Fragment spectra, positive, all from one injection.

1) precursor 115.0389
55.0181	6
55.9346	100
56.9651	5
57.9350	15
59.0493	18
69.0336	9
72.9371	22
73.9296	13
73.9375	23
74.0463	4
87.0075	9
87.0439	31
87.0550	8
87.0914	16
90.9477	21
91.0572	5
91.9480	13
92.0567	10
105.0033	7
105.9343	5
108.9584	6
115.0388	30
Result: The ion is C5H7O3+. This scan alone may not settle the call. Much of the strong signal is not assigned to this ion. Retention 410 s.

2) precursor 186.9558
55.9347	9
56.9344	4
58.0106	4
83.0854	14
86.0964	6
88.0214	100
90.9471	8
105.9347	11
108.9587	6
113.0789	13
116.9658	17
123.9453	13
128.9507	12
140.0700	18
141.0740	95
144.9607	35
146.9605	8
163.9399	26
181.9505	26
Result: Reads as inorganic or metal-containing ion. This scan alone may not settle the call. Retention 408 s.

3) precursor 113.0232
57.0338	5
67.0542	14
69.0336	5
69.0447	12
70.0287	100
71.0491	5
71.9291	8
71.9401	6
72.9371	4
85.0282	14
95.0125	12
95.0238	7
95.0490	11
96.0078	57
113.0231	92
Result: The ion is C5H5O3+. This scan alone may not settle the call. Retention 407 s.

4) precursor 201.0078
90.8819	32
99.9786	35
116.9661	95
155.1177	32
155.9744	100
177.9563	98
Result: Reads as inorganic or metal-containing ion. Retention 400 s.

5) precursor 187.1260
53.9069	5
55.9347	6
73.9451	7
77.0543	5
83.0854	12	C6H11+ (C3H8N2S lost)
88.0214	92	C3H6NS+ (C6H13N lost)
90.9476	7
113.0790	10
116.9654	9
123.1260	6
123.9448	10
128.9500	11
140.0706	15
141.0739	100	C8H13S+ (CH6N2 lost)
144.9606	31
163.9401	19
181.9501	17
187.1265	92	C9H19N2S+ precursor
Result: [M+H]+ of C9H18N2S; best candidate, uncertain: 3-cyclohexyl-1,1-dimethylthiourea, CN(C)C(=S)NC1CCCCC1. This scan alone may not settle the call. Retention 408 s.
Chance of each structure for C9H18N2S [M+H]+: 53% 3-cyclohexyl-1,1-dimethylthiourea, CN(C)C(=S)NC1CCCCC1; 47% none of these

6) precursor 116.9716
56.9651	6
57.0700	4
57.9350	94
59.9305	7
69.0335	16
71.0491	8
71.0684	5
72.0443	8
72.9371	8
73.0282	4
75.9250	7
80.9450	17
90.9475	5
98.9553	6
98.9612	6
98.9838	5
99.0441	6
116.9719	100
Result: Reads as inorganic or metal-containing ion. Retention 415 s.

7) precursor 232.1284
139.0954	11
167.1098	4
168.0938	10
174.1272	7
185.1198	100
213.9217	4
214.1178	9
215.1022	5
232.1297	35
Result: Best ion formula, uncertain: C9H18N3O4+. This ion alone may not settle the call. Much of the strong signal is not assigned to this ion. Retention 404 s.

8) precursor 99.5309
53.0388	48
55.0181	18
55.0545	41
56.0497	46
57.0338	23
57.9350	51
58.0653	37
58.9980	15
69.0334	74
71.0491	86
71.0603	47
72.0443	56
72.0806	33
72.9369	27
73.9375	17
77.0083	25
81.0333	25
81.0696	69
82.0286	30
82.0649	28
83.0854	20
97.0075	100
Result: No formula scored well. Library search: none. Retention 396 s.

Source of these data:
Species: Homo sapiens
Material: stool
Method: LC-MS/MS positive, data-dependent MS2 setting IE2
Extract: lyophilized
Treatment: vegan diet
Title: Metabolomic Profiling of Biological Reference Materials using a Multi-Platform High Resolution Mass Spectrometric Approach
Keywords: Metabolomics, Biofluid
Repository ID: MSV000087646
